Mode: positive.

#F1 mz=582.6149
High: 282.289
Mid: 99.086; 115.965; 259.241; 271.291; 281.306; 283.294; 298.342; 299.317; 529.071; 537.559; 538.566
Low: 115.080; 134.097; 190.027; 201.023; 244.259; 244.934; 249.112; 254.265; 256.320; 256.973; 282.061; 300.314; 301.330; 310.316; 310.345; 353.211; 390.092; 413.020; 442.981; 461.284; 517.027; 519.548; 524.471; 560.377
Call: Ranked ion formulas (unconfirmed): C38H80NO2+ (score 0.34, explains 50%). Neutral losses: C2H7N to 537.559. By mass alone: 134.097 C9H12N+. Retention time: 11.2 min.

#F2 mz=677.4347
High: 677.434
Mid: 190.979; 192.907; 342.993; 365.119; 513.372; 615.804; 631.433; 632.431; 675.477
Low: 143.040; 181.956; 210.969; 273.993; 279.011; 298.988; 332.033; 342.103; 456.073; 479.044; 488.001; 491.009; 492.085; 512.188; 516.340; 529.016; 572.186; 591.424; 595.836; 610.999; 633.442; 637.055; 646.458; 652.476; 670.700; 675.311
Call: Neutral losses: CO2 to 633.442, CH2O2 to 631.433. Retention time: 13.7 min.

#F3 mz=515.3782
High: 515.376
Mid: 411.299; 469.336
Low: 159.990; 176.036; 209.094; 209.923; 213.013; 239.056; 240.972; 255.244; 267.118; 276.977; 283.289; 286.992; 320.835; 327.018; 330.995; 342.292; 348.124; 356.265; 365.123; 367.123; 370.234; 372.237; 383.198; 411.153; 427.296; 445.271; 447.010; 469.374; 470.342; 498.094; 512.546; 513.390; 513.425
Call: Neutral losses: CH2O2 to 469.374, C2H6O to 469.336. Retention time: 13.3 min.

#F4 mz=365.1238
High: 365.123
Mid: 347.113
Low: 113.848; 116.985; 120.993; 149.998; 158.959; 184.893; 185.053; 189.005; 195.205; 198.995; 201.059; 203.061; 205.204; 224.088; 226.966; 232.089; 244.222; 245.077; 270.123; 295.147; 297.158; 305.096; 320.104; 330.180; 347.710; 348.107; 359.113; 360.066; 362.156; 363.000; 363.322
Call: Neutral losses: H2O to 347.113, CH3NO to 320.104. Retention time: 13.1 min.

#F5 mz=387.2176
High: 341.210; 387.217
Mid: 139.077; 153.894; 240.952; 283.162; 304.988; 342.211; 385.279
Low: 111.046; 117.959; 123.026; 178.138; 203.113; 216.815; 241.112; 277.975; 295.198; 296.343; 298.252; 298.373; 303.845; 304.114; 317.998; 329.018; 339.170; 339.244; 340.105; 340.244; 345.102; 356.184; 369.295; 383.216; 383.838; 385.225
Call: Best ion formula, uncertain: C23H31O5+. This scan alone may not settle the call. Retention time: 13.5 min.

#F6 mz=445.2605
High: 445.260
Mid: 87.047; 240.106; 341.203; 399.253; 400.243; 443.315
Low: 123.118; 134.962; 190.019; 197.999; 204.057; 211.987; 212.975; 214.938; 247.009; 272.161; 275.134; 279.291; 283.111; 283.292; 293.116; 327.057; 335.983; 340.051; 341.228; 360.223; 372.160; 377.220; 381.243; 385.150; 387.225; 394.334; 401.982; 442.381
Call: Neutral losses: CH2O2 to 399.253, CH2O2 + H2O to 381.243. By mass alone: 123.118 C9H15+. Retention time: 11.1 min.

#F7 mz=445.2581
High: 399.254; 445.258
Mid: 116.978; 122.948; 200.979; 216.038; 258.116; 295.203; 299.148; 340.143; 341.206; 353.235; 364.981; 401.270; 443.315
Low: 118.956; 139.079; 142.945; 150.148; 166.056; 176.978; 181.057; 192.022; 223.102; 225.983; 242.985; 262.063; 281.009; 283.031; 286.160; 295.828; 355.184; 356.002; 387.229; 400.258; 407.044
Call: Neutral losses: CO2 to 401.270, CH2O2 to 399.254. Retention time: 12.8 min.

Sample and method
Organism or sample type: Homo sapiens
MS platform: maXis
Study design: Human breast milk was extracted with different solvents (methanol and ethanol at 50% and 80%) to compare extraction efficiency. Samples were analysed by C18 reversed-phase UHPLC-MS/MS in positive mode.
Material: breast milk
Method: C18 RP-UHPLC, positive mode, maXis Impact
Extract: 50% ethanol
Dataset: Breast Milk metabolomics - Solvent Screen - take 2
